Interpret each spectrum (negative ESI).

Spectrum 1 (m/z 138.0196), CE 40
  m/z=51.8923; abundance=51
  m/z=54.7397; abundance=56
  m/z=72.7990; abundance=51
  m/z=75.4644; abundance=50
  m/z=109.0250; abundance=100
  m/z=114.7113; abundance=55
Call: The ion is C6H4NO3-. A better scan would help confirm this. Much of the strong signal is not assigned to this ion. Eluted at 851 s.

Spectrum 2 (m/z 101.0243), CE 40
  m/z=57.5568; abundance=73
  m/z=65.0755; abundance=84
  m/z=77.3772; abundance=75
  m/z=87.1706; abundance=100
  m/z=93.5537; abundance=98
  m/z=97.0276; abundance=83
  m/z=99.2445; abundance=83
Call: Ion formula probably C4H5O3-. A better scan would help confirm this. The spectrum may be mixed. Eluted at 847 s.

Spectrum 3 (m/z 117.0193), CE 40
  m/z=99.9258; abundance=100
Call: Ion formula probably C4H5O4-. A better scan would help confirm this. The spectrum may be mixed. Eluted at 843 s.

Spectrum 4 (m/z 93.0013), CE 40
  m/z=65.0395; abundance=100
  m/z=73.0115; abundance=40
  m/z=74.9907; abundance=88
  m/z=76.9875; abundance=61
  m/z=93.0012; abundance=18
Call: Ion formula probably C2H5O2S-. This ion alone may not settle the call. The spectrum may be mixed. Eluted at 845 s.

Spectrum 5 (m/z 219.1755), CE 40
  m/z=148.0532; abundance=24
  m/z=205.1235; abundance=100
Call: Ion formula probably C15H23O-. Much of the strong signal is not assigned to this ion. Eluted at 845 s.

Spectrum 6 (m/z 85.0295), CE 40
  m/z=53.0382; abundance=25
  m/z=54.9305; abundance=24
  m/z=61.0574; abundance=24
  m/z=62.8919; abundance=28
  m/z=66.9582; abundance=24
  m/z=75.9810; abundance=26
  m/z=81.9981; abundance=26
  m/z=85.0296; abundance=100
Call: The ion is C4H5O2-. May be an in-source fragment. Eluted at 849 s.

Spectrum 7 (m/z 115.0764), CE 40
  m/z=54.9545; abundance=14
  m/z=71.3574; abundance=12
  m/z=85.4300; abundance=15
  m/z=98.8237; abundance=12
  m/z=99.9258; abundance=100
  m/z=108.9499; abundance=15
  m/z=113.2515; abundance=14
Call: Ion formula probably C6H11O2-. Much of the strong signal is not assigned to this ion. Eluted at 846 s.

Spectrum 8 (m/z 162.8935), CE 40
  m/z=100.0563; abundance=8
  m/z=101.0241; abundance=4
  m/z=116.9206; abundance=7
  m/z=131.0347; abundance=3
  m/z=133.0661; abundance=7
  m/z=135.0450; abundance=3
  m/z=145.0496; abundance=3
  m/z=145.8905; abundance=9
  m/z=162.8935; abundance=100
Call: Reads as inorganic or metal-containing ion. A better scan would help confirm this. The spectrum may be mixed. Eluted at 846 s.

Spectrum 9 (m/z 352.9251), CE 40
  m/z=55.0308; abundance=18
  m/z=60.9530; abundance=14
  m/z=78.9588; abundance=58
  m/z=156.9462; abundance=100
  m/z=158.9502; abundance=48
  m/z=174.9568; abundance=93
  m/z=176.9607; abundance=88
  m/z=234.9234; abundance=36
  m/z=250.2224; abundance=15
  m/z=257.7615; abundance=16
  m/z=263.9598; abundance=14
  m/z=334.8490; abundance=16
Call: Reads as inorganic or metal-containing ion. Eluted at 843 s.

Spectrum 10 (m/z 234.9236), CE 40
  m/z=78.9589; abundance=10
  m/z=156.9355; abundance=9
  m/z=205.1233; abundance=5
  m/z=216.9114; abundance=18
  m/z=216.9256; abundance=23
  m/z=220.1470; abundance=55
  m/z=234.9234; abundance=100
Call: Reads as inorganic or metal-containing ion. The spectrum may be mixed. Eluted at 847 s.

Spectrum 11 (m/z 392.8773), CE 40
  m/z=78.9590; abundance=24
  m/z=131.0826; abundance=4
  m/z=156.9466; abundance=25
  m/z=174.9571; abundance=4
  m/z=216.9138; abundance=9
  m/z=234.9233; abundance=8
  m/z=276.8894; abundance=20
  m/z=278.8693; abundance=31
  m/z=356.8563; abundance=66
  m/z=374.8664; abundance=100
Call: Reads as inorganic or metal-containing ion. Eluted at 852 s.

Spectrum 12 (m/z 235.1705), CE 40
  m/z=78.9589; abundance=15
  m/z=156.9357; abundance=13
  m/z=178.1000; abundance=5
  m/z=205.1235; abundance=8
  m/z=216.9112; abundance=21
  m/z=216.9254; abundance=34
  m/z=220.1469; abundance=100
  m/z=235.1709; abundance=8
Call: Tentatively 2,6-di-tert-butyl-4-methoxyphenol, COc1cc(C(C)(C)C)c(O)c(C(C)(C)C)c1 (C15H24O2, [M-H]-). The spectrum may be mixed. Eluted at 844 s.
Candidates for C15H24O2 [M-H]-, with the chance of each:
  2,6-di-tert-butyl-4-methoxyphenol, COc1cc(C(C)(C)C)c(O)c(C(C)(C)C)c1, p=0.54
  2,5-Di-tert-butyl-4-methoxyphenol, COc1cc(C(C)(C)C)c(O)cc1C(C)(C)C, p=0.17
  none of these, p=0.29
Fragment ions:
  205.1235 = C13H17O2- (C2H6 lost)
  220.1469 = C14H20O2-•
  235.1709 = C15H23O2- (precursor)

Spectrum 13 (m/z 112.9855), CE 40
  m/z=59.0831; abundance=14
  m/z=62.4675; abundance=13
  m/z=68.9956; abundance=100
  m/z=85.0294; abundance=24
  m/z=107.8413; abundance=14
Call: [M-H]- of C2HF3O2, probably Trifluoroacetic acid, O=C(O)C(F)(F)F. Class: Carboxylic acids and derivatives. Eluted at 844 s.
Candidates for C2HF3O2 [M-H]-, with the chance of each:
  Trifluoroacetic acid, O=C(O)C(F)(F)F, p=0.79
  none of these, p=0.21
Fragment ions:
  68.9956 = CF3- (CO2 lost)

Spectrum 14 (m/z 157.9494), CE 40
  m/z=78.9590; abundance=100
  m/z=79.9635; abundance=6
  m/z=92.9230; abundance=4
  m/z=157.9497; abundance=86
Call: Reads as inorganic or metal-containing ion. The spectrum may be mixed. Eluted at 845 s.

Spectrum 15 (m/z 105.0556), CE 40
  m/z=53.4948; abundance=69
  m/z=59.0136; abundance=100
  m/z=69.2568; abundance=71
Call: Ion formula probably C4H9O3-. This ion alone may not settle the call. Eluted at 852 s.

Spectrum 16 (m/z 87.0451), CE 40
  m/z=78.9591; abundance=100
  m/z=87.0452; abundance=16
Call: Ion formula probably C4H7O2-. Much of the strong signal is not assigned to this ion. Eluted at 843 s.

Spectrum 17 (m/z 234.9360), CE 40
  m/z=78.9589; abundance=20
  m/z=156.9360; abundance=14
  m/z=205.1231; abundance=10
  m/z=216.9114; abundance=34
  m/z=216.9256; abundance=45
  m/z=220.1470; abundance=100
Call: Reads as inorganic or metal-containing ion. The spectrum may be mixed. Eluted at 845 s.

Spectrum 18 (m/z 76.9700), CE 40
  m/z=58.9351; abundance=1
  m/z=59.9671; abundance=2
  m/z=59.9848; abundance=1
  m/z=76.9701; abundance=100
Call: Reads as inorganic or metal-containing ion. Eluted at 851 s.

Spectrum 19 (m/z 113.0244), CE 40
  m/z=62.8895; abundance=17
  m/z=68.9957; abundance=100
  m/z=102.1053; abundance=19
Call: Likely formula C5H6O3 ([M-H]-, ion C5H5O3-). Much of the strong signal is not assigned to this ion. The spectrum may be mixed. Eluted at 844 s.

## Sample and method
MS platform: Thermo Q Exactive HF-X Orbitrap
Study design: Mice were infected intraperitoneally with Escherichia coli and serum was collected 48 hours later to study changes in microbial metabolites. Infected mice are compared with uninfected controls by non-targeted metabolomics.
Run type: pooled QC
Method: negative ion data-dependent MS/MS
Sample metadata: chromatography: HILIC; SeQuant ZIC- pHILIC (150 x 2.1mm,5um); material: Blood (serum)
Data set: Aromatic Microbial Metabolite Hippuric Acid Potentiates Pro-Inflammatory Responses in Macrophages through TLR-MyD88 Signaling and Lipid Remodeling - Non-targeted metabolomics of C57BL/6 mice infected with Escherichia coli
